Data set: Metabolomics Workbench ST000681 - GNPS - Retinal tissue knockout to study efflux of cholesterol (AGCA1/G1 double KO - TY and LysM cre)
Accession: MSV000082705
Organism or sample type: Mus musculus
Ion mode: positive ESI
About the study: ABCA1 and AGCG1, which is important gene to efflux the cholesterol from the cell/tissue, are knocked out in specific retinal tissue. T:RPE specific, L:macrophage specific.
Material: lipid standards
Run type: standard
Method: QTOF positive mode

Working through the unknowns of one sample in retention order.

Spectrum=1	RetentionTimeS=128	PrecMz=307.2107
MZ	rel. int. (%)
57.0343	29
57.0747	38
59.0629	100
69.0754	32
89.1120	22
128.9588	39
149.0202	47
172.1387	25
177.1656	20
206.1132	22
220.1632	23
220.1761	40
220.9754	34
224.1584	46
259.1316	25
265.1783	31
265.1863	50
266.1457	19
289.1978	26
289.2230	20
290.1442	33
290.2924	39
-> Mass differences fit H2O to 289.1978. Small ions: 57.0343 C3H5O+.

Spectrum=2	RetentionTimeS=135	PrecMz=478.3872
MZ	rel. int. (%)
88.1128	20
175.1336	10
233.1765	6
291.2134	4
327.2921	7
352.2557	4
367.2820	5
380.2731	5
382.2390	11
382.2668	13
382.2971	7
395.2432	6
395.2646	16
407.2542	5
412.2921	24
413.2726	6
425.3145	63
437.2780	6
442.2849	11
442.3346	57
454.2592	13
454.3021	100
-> Tentative composition C29H52NO4+. This scan alone may not settle the call. Some main peaks are unassigned, so the spectrum may be mixed.

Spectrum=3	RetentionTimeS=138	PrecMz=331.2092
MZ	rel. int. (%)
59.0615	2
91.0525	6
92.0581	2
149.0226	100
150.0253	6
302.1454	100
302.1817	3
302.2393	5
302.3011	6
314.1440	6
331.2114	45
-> Tentative composition C15H32NaO6+. Another ion of the same compound would help confirm this.
